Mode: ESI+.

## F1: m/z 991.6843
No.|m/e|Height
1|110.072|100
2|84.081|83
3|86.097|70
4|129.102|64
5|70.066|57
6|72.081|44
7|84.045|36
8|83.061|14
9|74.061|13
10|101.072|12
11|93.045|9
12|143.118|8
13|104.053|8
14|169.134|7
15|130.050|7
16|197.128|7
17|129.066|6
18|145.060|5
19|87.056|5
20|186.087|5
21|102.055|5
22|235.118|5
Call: By mass alone: 169.134 C9H17N2O+, 145.060 C5H9N2O3+, 143.118 C7H15N2O+, 130.050 C5H8NO3+, 129.066 C5H9N2O2+, 102.055 C4H8NO2+, 101.072 C4H9N2O+, 93.045 C5H5N2+, 87.056 C3H7N2O+, 86.097 C5H12N+, 84.081 C5H10N+, 83.061 C4H7N2+, 74.061 C3H8NO+, 72.081 C4H10N+, 70.066 C4H8N+. Possible markers: 86.097 (leucine or isoleucine immonium), 84.081 (lysine or pipecolate immonium), 70.066 (proline immonium).

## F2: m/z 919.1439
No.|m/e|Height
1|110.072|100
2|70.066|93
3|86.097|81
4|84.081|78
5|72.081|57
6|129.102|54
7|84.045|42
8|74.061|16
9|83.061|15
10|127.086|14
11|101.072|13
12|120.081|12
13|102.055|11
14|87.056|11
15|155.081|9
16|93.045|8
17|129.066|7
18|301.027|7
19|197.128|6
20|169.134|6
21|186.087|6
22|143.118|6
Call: By mass alone: 169.134 C9H17N2O+, 143.118 C7H15N2O+, 129.066 C5H9N2O2+, 102.055 C4H8NO2+, 101.072 C4H9N2O+, 93.045 C5H5N2+, 86.097 C5H12N+, 84.081 C5H10N+, 84.045 C4H6NO+, 83.061 C4H7N2+, 74.061 C3H8NO+, 72.081 C4H10N+, 70.066 C4H8N+. Possible markers: 86.097 (leucine or isoleucine immonium), 84.081 (lysine or pipecolate immonium), 84.045 (glutamate or glutamine fragment).

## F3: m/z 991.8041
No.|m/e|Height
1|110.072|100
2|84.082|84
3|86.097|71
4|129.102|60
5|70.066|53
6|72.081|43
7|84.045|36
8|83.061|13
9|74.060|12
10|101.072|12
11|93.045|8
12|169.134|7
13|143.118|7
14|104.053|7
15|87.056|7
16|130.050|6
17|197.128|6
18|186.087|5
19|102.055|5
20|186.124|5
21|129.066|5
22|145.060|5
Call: By mass alone: 169.134 C9H17N2O+, 145.060 C5H9N2O3+, 143.118 C7H15N2O+, 130.050 C5H8NO3+, 129.066 C5H9N2O2+, 102.055 C4H8NO2+, 101.072 C4H9N2O+, 93.045 C5H5N2+, 87.056 C3H7N2O+, 86.097 C5H12N+, 84.082 C5H10N+, 84.045 C4H6NO+, 83.061 C4H7N2+, 74.060 C3H8NO+, 72.081 C4H10N+, 70.066 C4H8N+. Possible markers: 86.097 (leucine or isoleucine immonium), 84.082 (lysine or pipecolate immonium), 84.045 (glutamate or glutamine fragment).

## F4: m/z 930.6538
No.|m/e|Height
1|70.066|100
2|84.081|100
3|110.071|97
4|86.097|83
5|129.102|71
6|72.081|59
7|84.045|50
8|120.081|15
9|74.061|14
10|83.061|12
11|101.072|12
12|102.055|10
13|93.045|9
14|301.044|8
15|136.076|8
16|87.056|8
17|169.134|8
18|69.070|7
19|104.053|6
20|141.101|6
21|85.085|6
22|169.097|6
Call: By mass alone: 169.134 C9H17N2O+, 136.076 C8H10NO+, 110.071 C5H8N3+, 102.055 C4H8NO2+, 101.072 C4H9N2O+, 93.045 C5H5N2+, 87.056 C3H7N2O+, 86.097 C5H12N+, 84.081 C5H10N+, 84.045 C4H6NO+, 83.061 C4H7N2+, 74.061 C3H8NO+, 72.081 C4H10N+, 70.066 C4H8N+, 69.070 C5H9+. Possible markers: 110.071 (histidine immonium), 86.097 (leucine or isoleucine immonium), 84.081 (lysine or pipecolate immonium).

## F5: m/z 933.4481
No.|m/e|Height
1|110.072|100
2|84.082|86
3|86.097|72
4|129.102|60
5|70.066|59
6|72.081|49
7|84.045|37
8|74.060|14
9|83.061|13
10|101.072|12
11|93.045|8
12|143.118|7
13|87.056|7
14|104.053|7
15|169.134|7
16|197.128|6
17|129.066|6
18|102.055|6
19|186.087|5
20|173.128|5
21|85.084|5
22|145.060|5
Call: By mass alone: 169.134 C9H17N2O+, 143.118 C7H15N2O+, 129.066 C5H9N2O2+, 102.055 C4H8NO2+, 101.072 C4H9N2O+, 93.045 C5H5N2+, 87.056 C3H7N2O+, 86.097 C5H12N+, 84.082 C5H10N+, 84.045 C4H6NO+, 83.061 C4H7N2+, 74.060 C3H8NO+, 72.081 C4H10N+, 70.066 C4H8N+. Possible markers: 86.097 (leucine or isoleucine immonium), 84.082 (lysine or pipecolate immonium), 84.045 (glutamate or glutamine fragment).

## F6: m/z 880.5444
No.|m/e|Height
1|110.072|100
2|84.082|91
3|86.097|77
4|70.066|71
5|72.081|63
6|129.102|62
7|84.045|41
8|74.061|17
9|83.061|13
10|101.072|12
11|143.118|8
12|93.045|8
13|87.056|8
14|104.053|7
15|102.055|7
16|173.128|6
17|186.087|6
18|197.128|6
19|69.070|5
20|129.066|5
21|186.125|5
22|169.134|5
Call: By mass alone: 169.134 C9H17N2O+, 143.118 C7H15N2O+, 129.066 C5H9N2O2+, 102.055 C4H8NO2+, 101.072 C4H9N2O+, 93.045 C5H5N2+, 87.056 C3H7N2O+, 86.097 C5H12N+, 84.045 C4H6NO+, 83.061 C4H7N2+, 74.061 C3H8NO+, 72.081 C4H10N+, 70.066 C4H8N+, 69.070 C5H9+. Possible markers: 86.097 (leucine or isoleucine immonium), 84.045 (glutamate or glutamine fragment), 70.066 (proline immonium).

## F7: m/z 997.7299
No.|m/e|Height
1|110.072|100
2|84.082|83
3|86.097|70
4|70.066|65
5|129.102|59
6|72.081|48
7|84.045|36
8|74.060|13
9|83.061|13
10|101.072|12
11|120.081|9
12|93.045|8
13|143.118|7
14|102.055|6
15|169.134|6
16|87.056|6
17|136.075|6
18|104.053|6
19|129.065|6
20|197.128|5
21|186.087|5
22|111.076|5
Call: By mass alone: 143.118 C7H15N2O+, 129.065 C5H9N2O2+, 102.055 C4H8NO2+, 101.072 C4H9N2O+, 93.045 C5H5N2+, 87.056 C3H7N2O+, 86.097 C5H12N+, 84.082 C5H10N+, 84.045 C4H6NO+, 83.061 C4H7N2+, 74.060 C3H8NO+, 72.081 C4H10N+, 70.066 C4H8N+. Possible markers: 86.097 (leucine or isoleucine immonium), 84.082 (lysine or pipecolate immonium), 84.045 (glutamate or glutamine fragment).

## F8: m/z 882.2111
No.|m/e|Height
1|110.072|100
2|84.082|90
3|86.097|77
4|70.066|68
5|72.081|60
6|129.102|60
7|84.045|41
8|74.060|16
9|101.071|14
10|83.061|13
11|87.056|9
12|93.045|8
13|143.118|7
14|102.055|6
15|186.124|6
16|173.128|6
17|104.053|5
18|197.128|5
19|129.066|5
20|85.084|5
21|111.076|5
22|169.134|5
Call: By mass alone: 169.134 C9H17N2O+, 129.066 C5H9N2O2+, 102.055 C4H8NO2+, 101.071 C4H9N2O+, 93.045 C5H5N2+, 87.056 C3H7N2O+, 86.097 C5H12N+, 84.082 C5H10N+, 84.045 C4H6NO+, 83.061 C4H7N2+, 74.060 C3H8NO+, 72.081 C4H10N+, 70.066 C4H8N+. Possible markers: 86.097 (leucine or isoleucine immonium), 84.082 (lysine or pipecolate immonium), 84.045 (glutamate or glutamine fragment).

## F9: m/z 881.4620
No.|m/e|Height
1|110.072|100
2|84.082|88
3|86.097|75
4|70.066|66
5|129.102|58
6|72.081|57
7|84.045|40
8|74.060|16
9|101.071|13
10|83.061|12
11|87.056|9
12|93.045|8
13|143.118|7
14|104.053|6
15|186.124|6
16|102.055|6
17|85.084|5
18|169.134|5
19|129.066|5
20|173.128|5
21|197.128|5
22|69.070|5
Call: By mass alone: 169.134 C9H17N2O+, 143.118 C7H15N2O+, 129.066 C5H9N2O2+, 102.055 C4H8NO2+, 101.071 C4H9N2O+, 93.045 C5H5N2+, 87.056 C3H7N2O+, 86.097 C5H12N+, 84.082 C5H10N+, 84.045 C4H6NO+, 74.060 C3H8NO+, 72.081 C4H10N+, 70.066 C4H8N+, 69.070 C5H9+. Possible markers: 86.097 (leucine or isoleucine immonium), 84.082 (lysine or pipecolate immonium), 84.045 (glutamate or glutamine fragment).

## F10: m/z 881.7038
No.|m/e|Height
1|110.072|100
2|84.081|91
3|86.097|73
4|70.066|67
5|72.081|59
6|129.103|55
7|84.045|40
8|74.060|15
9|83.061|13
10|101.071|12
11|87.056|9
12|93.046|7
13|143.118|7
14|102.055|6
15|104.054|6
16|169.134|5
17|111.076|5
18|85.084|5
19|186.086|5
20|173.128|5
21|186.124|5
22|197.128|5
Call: By mass alone: 169.134 C9H17N2O+, 102.055 C4H8NO2+, 101.071 C4H9N2O+, 87.056 C3H7N2O+, 86.097 C5H12N+, 84.081 C5H10N+, 84.045 C4H6NO+, 74.060 C3H8NO+, 72.081 C4H10N+, 70.066 C4H8N+. Possible markers: 86.097 (leucine or isoleucine immonium), 84.081 (lysine or pipecolate immonium), 84.045 (glutamate or glutamine fragment).

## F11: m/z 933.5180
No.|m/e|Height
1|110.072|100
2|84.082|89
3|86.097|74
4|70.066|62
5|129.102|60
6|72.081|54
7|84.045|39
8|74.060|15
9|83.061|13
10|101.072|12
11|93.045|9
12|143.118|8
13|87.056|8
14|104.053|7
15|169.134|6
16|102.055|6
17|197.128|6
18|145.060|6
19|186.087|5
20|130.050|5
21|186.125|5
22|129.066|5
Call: By mass alone: 169.134 C9H17N2O+, 145.060 C5H9N2O3+, 143.118 C7H15N2O+, 130.050 C5H8NO3+, 129.066 C5H9N2O2+, 102.055 C4H8NO2+, 101.072 C4H9N2O+, 93.045 C5H5N2+, 87.056 C3H7N2O+, 86.097 C5H12N+, 84.082 C5H10N+, 84.045 C4H6NO+, 83.061 C4H7N2+, 74.060 C3H8NO+, 72.081 C4H10N+, 70.066 C4H8N+. Possible markers: 86.097 (leucine or isoleucine immonium), 84.082 (lysine or pipecolate immonium), 84.045 (glutamate or glutamine fragment).

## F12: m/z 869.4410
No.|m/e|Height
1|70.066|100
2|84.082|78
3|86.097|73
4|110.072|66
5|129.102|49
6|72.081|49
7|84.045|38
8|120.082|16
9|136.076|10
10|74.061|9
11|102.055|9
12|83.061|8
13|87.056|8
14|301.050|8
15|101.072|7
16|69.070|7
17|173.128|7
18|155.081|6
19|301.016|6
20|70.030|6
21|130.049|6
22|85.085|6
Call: By mass alone: 136.076 C8H10NO+, 102.055 C4H8NO2+, 101.072 C4H9N2O+, 87.056 C3H7N2O+, 86.097 C5H12N+, 84.082 C5H10N+, 83.061 C4H7N2+, 74.061 C3H8NO+, 72.081 C4H10N+, 70.066 C4H8N+, 69.070 C5H9+. Possible markers: 86.097 (leucine or isoleucine immonium), 84.082 (lysine or pipecolate immonium), 70.066 (proline immonium).

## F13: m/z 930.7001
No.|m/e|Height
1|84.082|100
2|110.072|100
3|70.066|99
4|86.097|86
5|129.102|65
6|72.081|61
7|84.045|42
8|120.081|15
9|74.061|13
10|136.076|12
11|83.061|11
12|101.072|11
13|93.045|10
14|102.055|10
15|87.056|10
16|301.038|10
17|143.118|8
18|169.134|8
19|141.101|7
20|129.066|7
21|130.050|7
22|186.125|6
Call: By mass alone: 169.134 C9H17N2O+, 143.118 C7H15N2O+, 136.076 C8H10NO+, 130.050 C5H8NO3+, 129.066 C5H9N2O2+, 102.055 C4H8NO2+, 101.072 C4H9N2O+, 93.045 C5H5N2+, 87.056 C3H7N2O+, 86.097 C5H12N+, 83.061 C4H7N2+, 74.061 C3H8NO+, 72.081 C4H10N+, 70.066 C4H8N+. Possible markers: 86.097 (leucine or isoleucine immonium), 70.066 (proline immonium).

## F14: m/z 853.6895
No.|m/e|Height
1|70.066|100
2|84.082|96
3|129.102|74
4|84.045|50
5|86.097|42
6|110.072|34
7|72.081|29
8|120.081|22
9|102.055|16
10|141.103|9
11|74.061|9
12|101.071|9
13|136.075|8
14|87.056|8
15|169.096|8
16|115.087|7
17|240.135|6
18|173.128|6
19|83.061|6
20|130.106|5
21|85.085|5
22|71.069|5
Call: By mass alone: 115.087 C5H11N2O+, 102.055 C4H8NO2+, 101.071 C4H9N2O+, 87.056 C3H7N2O+, 86.097 C5H12N+, 84.082 C5H10N+, 84.045 C4H6NO+, 83.061 C4H7N2+, 74.061 C3H8NO+, 72.081 C4H10N+, 70.066 C4H8N+. Possible markers: 86.097 (leucine or isoleucine immonium), 84.082 (lysine or pipecolate immonium), 84.045 (glutamate or glutamine fragment).

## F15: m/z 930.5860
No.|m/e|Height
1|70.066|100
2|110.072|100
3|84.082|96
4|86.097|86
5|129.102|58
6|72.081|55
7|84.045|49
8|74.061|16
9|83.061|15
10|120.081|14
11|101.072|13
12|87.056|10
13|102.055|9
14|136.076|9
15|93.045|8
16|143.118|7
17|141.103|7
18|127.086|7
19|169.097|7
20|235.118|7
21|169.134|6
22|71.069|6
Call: By mass alone: 169.134 C9H17N2O+, 143.118 C7H15N2O+, 136.076 C8H10NO+, 102.055 C4H8NO2+, 101.072 C4H9N2O+, 93.045 C5H5N2+, 87.056 C3H7N2O+, 86.097 C5H12N+, 84.082 C5H10N+, 84.045 C4H6NO+, 83.061 C4H7N2+, 74.061 C3H8NO+, 72.081 C4H10N+, 70.066 C4H8N+. Possible markers: 86.097 (leucine or isoleucine immonium), 84.082 (lysine or pipecolate immonium), 84.045 (glutamate or glutamine fragment).

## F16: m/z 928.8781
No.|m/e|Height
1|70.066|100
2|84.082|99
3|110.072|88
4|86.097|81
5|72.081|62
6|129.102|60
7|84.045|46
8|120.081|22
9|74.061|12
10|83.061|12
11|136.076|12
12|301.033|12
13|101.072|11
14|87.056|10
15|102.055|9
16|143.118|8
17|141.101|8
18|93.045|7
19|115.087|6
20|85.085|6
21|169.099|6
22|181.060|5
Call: By mass alone: 143.118 C7H15N2O+, 136.076 C8H10NO+, 115.087 C5H11N2O+, 102.055 C4H8NO2+, 101.072 C4H9N2O+, 93.045 C5H5N2+, 87.056 C3H7N2O+, 86.097 C5H12N+, 84.082 C5H10N+, 84.045 C4H6NO+, 83.061 C4H7N2+, 74.061 C3H8NO+, 72.081 C4H10N+, 70.066 C4H8N+. Possible markers: 86.097 (leucine or isoleucine immonium), 84.082 (lysine or pipecolate immonium), 84.045 (glutamate or glutamine fragment).

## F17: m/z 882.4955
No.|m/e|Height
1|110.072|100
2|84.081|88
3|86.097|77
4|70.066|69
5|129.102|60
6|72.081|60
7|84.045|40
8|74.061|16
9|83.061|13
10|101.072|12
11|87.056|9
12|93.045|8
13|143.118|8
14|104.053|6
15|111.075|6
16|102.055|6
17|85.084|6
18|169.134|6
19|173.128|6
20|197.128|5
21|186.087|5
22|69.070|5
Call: By mass alone: 169.134 C9H17N2O+, 143.118 C7H15N2O+, 102.055 C4H8NO2+, 101.072 C4H9N2O+, 93.045 C5H5N2+, 87.056 C3H7N2O+, 86.097 C5H12N+, 84.081 C5H10N+, 83.061 C4H7N2+, 74.061 C3H8NO+, 72.081 C4H10N+, 70.066 C4H8N+, 69.070 C5H9+. Possible markers: 86.097 (leucine or isoleucine immonium), 84.081 (lysine or pipecolate immonium), 70.066 (proline immonium).

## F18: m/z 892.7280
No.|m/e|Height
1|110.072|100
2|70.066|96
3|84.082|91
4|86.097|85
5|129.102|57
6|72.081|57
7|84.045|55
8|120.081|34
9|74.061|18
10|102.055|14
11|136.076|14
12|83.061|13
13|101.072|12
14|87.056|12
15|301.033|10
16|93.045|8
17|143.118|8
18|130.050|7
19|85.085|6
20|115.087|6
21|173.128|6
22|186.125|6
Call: By mass alone: 143.118 C7H15N2O+, 136.076 C8H10NO+, 130.050 C5H8NO3+, 115.087 C5H11N2O+, 102.055 C4H8NO2+, 101.072 C4H9N2O+, 93.045 C5H5N2+, 87.056 C3H7N2O+, 86.097 C5H12N+, 84.045 C4H6NO+, 83.061 C4H7N2+, 74.061 C3H8NO+, 72.081 C4H10N+, 70.066 C4H8N+. Possible markers: 86.097 (leucine or isoleucine immonium), 84.045 (glutamate or glutamine fragment), 70.066 (proline immonium).

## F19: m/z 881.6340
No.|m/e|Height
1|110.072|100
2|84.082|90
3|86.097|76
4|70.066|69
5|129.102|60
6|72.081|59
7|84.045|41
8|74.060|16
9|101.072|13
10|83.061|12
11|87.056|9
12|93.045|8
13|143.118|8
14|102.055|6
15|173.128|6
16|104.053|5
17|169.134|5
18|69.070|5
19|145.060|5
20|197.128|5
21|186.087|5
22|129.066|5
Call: By mass alone: 169.134 C9H17N2O+, 129.066 C5H9N2O2+, 102.055 C4H8NO2+, 101.072 C4H9N2O+, 93.045 C5H5N2+, 87.056 C3H7N2O+, 86.097 C5H12N+, 84.082 C5H10N+, 84.045 C4H6NO+, 83.061 C4H7N2+, 74.060 C3H8NO+, 72.081 C4H10N+, 70.066 C4H8N+, 69.070 C5H9+. Possible markers: 86.097 (leucine or isoleucine immonium), 84.082 (lysine or pipecolate immonium), 84.045 (glutamate or glutamine fragment).

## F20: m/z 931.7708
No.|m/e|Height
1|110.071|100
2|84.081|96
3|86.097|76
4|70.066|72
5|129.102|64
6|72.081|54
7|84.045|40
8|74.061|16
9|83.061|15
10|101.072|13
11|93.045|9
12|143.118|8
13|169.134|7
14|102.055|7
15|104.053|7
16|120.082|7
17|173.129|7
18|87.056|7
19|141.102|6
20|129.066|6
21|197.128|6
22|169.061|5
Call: By mass alone: 169.134 C9H17N2O+, 169.061 C7H9N2O3+, 143.118 C7H15N2O+, 129.066 C5H9N2O2+, 110.071 C5H8N3+, 102.055 C4H8NO2+, 93.045 C5H5N2+, 86.097 C5H12N+, 84.081 C5H10N+, 84.045 C4H6NO+, 83.061 C4H7N2+, 74.061 C3H8NO+, 72.081 C4H10N+, 70.066 C4H8N+. Possible markers: 110.071 (histidine immonium), 86.097 (leucine or isoleucine immonium), 84.081 (lysine or pipecolate immonium).

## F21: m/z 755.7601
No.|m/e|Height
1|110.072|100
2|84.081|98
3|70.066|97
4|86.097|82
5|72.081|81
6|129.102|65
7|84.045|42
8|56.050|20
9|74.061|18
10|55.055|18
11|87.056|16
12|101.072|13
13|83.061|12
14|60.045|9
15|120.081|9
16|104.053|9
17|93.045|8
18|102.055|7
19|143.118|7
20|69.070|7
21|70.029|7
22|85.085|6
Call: By mass alone: 143.118 C7H15N2O+, 102.055 C4H8NO2+, 101.072 C4H9N2O+, 93.045 C5H5N2+, 87.056 C3H7N2O+, 86.097 C5H12N+, 84.081 C5H10N+, 84.045 C4H6NO+, 83.061 C4H7N2+, 74.061 C3H8NO+, 72.081 C4H10N+, 70.066 C4H8N+, 70.029 C3H4NO+, 69.070 C5H9+, 60.045 C2H6NO+, 56.050 C3H6N+, 55.055 C4H7+. Possible markers: 86.097 (leucine or isoleucine immonium), 84.081 (lysine or pipecolate immonium), 84.045 (glutamate or glutamine fragment). Candidate ion formulas, none certain: C47H99N2O4+ (97% of fragment height).

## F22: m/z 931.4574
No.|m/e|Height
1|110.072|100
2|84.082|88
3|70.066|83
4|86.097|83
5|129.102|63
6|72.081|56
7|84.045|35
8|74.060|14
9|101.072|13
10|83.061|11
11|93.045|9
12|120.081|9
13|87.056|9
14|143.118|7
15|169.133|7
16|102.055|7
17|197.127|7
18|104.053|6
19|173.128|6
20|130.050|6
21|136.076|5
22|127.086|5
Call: By mass alone: 136.076 C8H10NO+, 130.050 C5H8NO3+, 102.055 C4H8NO2+, 101.072 C4H9N2O+, 93.045 C5H5N2+, 87.056 C3H7N2O+, 86.097 C5H12N+, 84.045 C4H6NO+, 83.061 C4H7N2+, 74.060 C3H8NO+, 72.081 C4H10N+, 70.066 C4H8N+. Possible markers: 86.097 (leucine or isoleucine immonium), 84.045 (glutamate or glutamine fragment), 70.066 (proline immonium).

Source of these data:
Source given for the study: Rattus norvegicus
Instrument: Thermo Q Exactive HF-X Orbitrap
Method: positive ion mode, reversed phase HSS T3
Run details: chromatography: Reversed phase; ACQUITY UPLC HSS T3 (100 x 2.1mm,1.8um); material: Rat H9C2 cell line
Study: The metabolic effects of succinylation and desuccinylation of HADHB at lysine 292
